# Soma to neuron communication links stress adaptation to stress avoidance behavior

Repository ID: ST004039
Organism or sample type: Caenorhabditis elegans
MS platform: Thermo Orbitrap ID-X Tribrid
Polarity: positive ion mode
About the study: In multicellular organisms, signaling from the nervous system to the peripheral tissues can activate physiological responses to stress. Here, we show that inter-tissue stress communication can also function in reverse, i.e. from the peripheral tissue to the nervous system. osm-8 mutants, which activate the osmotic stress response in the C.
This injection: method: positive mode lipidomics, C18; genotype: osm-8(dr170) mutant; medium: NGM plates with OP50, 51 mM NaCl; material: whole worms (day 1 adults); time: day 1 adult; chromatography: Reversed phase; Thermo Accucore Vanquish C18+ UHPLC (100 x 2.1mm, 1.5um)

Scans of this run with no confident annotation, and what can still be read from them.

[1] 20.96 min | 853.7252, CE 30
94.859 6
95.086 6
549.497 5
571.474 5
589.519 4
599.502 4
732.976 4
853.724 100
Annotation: Ion formula probably C53H98NaO6+.

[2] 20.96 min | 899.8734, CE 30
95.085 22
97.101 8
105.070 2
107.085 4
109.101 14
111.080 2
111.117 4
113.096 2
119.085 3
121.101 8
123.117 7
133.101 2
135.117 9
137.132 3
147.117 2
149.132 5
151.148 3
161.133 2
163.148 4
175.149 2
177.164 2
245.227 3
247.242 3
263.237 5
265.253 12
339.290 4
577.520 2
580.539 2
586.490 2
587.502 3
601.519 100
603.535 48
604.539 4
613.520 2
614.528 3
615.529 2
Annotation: By mass alone: 149.132 C11H17+, 135.117 C10H15+, 123.117 C9H15+, 121.101 C9H13+, 109.101 C8H13+, 97.101 C7H13+, 95.085 C7H11+. No formula scored well. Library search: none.

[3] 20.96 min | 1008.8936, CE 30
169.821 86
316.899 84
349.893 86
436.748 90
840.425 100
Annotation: Ion formula probably C65H118NO6+. This scan alone may not settle the call. Much of the strong signal is not assigned to this ion.

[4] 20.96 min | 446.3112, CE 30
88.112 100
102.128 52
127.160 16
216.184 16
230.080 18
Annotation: By mass alone: 102.128 C6H16N+, 88.112 C5H14N+. No formula scored well. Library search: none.

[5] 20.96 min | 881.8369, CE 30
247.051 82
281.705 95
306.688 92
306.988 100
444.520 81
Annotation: Ion formula probably C55H110NO6+. The selected precursor is its M+1 isotope peak.

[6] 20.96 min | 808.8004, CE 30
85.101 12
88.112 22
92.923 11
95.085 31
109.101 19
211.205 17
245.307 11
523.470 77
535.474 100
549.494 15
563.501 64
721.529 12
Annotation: By mass alone: 109.101 C8H13+, 95.085 C7H11+, 88.112 C5H14N+, 85.101 C6H13+. No formula scored well. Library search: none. The spectrum may be mixed.

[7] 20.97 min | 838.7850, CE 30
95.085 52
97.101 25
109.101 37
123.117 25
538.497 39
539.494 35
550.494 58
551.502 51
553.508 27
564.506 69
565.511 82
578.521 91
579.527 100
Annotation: Ion formula C52H104NO6+; adduct and structure open.

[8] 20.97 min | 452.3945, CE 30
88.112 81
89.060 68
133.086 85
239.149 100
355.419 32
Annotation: Ion formula probably C24H54NO6+. Likely class: Organooxygen compounds.
Annotated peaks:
m/z 239.149 C10H23O6+

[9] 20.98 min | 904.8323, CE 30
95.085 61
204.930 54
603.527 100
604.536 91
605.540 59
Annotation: Ion formula C57H110NO6+; adduct and structure open.

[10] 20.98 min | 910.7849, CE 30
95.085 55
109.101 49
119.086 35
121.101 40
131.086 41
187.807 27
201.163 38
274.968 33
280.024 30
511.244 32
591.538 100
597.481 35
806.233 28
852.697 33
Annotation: Ion formula C58H104NO6+; adduct and structure open.

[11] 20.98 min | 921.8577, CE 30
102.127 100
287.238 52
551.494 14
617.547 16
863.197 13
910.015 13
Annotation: Ion formula C57H113N2O6+; adduct and structure open. Another ion of the same compound would help confirm this.

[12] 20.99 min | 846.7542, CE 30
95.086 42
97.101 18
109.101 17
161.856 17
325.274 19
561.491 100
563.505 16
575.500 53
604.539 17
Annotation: Ion formula C53H100NO6+; adduct and structure open.

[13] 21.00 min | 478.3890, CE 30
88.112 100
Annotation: Ion formula C29H52NO4+; adduct and structure open. Likely class: Steroids and steroid derivatives. This scan alone may not settle the call.
Annotated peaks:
m/z 88.112 C5H14N+

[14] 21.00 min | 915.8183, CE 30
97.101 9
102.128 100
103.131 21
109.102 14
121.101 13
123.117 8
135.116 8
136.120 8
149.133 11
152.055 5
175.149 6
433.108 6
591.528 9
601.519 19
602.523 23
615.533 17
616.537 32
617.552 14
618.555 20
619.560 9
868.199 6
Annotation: Ion formula probably C58H108NO6+. The selected precursor is its M+1 isotope peak.

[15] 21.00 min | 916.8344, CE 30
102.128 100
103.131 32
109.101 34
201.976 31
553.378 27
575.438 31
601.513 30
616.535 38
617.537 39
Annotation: Ion formula C58H110NO6+; adduct and structure open. This scan alone may not settle the call.
